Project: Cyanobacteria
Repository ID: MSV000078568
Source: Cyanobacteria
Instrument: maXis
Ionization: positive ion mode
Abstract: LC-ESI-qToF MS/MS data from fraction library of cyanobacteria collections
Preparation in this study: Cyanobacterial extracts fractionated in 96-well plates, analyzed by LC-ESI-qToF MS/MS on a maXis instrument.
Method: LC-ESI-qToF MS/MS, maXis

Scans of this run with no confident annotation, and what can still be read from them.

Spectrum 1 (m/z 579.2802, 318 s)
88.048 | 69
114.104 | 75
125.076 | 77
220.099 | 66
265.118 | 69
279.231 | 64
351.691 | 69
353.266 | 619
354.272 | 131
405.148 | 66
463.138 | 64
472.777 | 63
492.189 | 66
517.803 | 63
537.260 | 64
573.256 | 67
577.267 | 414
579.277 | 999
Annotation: The ion is C25H48NaO11S+. Another ion of the same compound would help confirm this.

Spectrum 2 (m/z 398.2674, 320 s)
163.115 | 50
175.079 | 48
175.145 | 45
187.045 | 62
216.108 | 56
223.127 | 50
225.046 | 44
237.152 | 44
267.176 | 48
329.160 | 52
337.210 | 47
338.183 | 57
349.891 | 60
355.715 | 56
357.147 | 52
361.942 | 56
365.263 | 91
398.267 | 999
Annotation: Best ion formula, uncertain: C23H37NNaO3+. Another ion of the same compound would help confirm this.

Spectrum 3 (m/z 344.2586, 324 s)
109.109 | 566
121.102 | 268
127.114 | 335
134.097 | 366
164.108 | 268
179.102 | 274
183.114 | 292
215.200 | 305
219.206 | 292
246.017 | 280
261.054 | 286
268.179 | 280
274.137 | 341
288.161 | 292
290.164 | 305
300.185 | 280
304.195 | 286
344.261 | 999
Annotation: Best ion formula, uncertain: C22H34NO2+. A better scan would help confirm this. Some main peaks are unassigned, so the spectrum may be mixed.

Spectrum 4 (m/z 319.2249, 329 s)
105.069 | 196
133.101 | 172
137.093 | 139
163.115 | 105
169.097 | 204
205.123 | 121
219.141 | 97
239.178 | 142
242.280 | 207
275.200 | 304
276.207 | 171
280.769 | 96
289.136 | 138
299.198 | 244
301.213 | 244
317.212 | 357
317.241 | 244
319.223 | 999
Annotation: Best ion formula, uncertain: C20H31O3+.

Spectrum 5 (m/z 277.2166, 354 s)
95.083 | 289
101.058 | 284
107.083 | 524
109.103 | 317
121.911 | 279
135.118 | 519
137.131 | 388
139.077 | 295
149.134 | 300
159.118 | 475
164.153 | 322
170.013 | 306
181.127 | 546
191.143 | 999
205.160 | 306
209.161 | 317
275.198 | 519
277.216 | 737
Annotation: Best ion formula, uncertain: C18H29O2+. Some main peaks are unassigned, so the spectrum may be mixed.

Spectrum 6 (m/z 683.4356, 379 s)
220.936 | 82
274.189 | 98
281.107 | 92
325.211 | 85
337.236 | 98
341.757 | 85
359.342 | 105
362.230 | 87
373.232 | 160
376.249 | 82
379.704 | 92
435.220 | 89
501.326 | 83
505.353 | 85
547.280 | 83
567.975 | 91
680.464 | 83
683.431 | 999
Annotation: Best ion formula, uncertain: C35H64NaO11+. Another ion of the same compound would help confirm this.

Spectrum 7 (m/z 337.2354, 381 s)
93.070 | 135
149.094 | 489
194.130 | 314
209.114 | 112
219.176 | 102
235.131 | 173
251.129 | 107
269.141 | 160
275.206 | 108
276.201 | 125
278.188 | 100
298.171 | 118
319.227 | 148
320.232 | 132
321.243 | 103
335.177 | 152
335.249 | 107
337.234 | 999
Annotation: Best ion formula, uncertain: C20H33O4+. A better scan would help confirm this.

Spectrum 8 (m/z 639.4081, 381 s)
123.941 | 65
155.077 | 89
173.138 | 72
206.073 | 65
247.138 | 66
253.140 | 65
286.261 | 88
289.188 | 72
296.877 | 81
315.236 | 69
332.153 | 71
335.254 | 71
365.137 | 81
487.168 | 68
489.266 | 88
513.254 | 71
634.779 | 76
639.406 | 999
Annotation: Best ion formula, uncertain: C33H60NaO10+. Another ion of the same compound would help confirm this.

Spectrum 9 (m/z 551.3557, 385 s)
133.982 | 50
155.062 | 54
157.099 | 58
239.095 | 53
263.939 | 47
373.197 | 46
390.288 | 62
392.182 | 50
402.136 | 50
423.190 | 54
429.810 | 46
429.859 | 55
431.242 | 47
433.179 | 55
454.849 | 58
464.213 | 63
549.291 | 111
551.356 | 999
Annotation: Best ion formula, uncertain: C29H52NaO8+. Another ion of the same compound would help confirm this.

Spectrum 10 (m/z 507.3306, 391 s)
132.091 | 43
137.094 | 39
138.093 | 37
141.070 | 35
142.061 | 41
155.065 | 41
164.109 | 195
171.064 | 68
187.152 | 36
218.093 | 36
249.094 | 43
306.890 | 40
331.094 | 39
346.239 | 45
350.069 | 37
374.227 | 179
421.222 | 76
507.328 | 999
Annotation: Best ion formula, uncertain: C29H47O7+. A better scan would help confirm this.

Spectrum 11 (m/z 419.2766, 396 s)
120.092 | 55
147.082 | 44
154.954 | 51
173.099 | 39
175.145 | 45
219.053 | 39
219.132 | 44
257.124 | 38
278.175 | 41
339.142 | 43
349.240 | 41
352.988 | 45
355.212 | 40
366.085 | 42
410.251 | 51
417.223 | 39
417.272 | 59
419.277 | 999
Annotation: Best ion formula, uncertain: C23H40NaO5+. Another ion of the same compound would help confirm this.

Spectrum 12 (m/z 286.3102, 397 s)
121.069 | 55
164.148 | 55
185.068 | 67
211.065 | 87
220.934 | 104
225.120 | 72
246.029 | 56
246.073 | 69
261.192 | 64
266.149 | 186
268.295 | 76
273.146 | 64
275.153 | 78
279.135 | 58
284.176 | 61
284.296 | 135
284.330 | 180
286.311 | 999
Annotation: Best ion formula, uncertain: C18H40NO+. A better scan would help confirm this.

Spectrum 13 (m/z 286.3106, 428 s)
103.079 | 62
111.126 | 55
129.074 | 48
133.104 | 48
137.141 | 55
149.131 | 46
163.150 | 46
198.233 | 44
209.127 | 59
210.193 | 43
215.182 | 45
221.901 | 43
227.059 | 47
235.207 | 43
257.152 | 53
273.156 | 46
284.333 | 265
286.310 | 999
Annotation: Best ion formula, uncertain: C18H40NO+. A better scan would help confirm this.

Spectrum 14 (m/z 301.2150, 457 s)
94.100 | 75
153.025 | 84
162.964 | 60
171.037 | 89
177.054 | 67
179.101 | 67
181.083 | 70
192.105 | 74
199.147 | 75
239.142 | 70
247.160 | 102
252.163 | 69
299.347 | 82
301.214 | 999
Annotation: Best ion formula, uncertain: C20H29O2+. A better scan would help confirm this.

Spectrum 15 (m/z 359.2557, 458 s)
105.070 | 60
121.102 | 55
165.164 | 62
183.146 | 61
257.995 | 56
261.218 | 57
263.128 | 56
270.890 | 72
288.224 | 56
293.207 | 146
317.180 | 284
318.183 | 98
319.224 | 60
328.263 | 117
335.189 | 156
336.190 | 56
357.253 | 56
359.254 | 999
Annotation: Best ion formula, uncertain: C21H36NaO3+. Another ion of the same compound would help confirm this.

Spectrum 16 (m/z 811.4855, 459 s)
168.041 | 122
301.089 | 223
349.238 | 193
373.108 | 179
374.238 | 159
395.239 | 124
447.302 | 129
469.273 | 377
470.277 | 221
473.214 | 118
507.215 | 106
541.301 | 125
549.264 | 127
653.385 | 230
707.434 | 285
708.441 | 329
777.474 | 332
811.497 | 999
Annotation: Best ion formula, uncertain: C42H68N4NaO10+. Another ion of the same compound would help confirm this.

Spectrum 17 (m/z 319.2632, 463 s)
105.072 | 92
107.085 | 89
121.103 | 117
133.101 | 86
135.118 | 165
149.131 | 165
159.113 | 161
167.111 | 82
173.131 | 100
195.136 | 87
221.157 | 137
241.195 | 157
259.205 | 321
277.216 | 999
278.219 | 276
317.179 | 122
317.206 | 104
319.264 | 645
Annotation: Best ion formula, uncertain: C21H35O2+.
Possible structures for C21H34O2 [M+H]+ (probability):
0.10 3alpha-hydroxy-5alpha-pregnan-20-one, CC(=O)C1CCC2C3CCC4CC(O)CCC4(C)C3CCC12C
0.09 CC(=O)C1CCC2C3CCC4CC(C)(O)CCC4C3CCC12C
0.81 something else

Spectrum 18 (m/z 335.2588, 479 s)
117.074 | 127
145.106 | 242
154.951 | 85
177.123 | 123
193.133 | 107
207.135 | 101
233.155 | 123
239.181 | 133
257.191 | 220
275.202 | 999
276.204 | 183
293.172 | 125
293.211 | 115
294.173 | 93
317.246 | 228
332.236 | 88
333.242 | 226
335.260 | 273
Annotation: Best ion formula, uncertain: C21H35O3+.

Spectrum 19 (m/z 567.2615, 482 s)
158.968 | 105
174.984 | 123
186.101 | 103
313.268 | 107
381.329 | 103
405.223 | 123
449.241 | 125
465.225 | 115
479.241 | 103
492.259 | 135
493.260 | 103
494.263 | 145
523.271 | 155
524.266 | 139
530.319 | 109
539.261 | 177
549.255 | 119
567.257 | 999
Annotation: Likely formula C33H34N4O5 ([M+H]+, ion C33H35N4O5+). A better scan would help confirm this.

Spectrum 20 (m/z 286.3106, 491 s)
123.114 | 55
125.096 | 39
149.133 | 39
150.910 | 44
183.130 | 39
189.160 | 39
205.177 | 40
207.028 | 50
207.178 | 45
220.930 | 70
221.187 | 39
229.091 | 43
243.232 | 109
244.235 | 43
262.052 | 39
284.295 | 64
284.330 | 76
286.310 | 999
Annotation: Best ion formula, uncertain: C18H40NO+. A better scan would help confirm this.

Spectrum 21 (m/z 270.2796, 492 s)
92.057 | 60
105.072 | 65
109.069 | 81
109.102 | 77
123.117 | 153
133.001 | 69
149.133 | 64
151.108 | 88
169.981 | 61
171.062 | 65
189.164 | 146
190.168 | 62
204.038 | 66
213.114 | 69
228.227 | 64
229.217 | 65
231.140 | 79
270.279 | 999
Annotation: Best ion formula, uncertain: C17H36NO+. A better scan would help confirm this.

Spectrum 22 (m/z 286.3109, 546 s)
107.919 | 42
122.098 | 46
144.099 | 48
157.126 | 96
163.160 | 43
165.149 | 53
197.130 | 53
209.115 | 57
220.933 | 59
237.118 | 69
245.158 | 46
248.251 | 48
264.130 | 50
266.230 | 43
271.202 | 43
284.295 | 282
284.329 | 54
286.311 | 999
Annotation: Best ion formula, uncertain: C18H40NO+. A better scan would help confirm this.

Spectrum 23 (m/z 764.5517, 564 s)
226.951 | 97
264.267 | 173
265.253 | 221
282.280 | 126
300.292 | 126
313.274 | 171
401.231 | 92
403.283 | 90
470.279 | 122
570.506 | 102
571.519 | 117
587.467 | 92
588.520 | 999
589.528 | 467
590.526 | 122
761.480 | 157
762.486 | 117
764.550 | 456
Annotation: Best ion formula, uncertain: C38H79NNaO12+. Another ion of the same compound would help confirm this.

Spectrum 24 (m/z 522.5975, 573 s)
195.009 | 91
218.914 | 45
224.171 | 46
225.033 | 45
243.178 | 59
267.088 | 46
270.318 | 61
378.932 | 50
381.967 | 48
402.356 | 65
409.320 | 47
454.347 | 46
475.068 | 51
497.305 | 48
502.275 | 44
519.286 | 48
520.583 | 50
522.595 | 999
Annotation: Best ion formula, uncertain: C36H76N+.

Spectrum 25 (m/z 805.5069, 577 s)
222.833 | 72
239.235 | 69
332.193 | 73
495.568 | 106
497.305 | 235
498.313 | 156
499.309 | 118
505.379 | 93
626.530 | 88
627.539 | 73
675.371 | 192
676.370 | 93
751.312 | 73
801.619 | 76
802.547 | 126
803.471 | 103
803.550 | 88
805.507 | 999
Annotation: Best ion formula, uncertain: C43H74NaO12+. A better scan would help confirm this.
